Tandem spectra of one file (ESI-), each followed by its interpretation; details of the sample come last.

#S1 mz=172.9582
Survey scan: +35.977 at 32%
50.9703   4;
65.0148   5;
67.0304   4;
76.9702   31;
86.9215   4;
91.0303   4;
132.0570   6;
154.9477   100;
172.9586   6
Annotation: Likely inorganic or metal-containing ion. A better scan would help confirm this. Confidence 0.78. Retention 19.8 min. Collision energy 77.

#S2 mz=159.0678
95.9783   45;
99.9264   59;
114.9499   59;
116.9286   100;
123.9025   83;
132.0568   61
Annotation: Composition C8H7N4-; not identified further. A better scan would help confirm this. Much of the strong signal is not assigned to this ion. The spectrum may be mixed. Retention 19.8 min. Collision energy 77.

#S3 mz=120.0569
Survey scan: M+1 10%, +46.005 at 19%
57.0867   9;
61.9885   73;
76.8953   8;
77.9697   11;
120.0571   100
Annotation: Composition C6H6N3-; not identified further. A better scan would help confirm this. Retention 19.8 min. Collision energy 77.

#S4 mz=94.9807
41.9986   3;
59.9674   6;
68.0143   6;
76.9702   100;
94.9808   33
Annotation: Composition CH3O3S-; not identified further. A better scan would help confirm this. Confidence 0.98. Retention 19.8 min. Collision energy 77.
Fragment ions: 94.9808 CH3O3S- precursor | 76.9702 CHO2S-
Structure candidates for CH4O3S [M-H]-, most likely first: Methanesulfonic acid, CS(=O)(=O)O, p=22% | C=S(=O)(O)O, p=5% | something else, p=73%

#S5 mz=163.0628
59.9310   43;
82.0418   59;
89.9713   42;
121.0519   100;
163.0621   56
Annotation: Tentative composition C7H7N4O-. Confidence 0.73. Retention 19.8 min. Collision energy 77.
Fragment ions: 163.0621 C7H7N4O- precursor | 121.0519 C5H5N4- | 82.0418 C3H4N3-

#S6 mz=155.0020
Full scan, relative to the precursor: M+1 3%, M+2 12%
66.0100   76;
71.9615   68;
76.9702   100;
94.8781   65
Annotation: Tentative composition C3H7O5S-. Retention 19.8 min. Collision energy 77.

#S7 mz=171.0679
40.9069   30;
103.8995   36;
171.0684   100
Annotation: Composition C9H7N4-; not identified further. A better scan would help confirm this. The spectrum may be mixed. Retention 19.8 min. Collision energy 77.

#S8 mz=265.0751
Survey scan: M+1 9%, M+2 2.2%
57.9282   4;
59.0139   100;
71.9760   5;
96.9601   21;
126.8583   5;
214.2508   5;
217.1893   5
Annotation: Tentative composition C10H17O6S-. Confidence 0.73. Retention 19.8 min. Collision energy 77.
Fragment ions: 96.9601 HO4S- | 59.0139 C2H3O2-

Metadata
Sample origin: Escherichia coli
Mass spectrometer: Thermo Orbitrap Exploris 240
Time: 4 h
Dose: 4x MIC
Strain: clinical isolate
Material: bacterial cell pellet
Project: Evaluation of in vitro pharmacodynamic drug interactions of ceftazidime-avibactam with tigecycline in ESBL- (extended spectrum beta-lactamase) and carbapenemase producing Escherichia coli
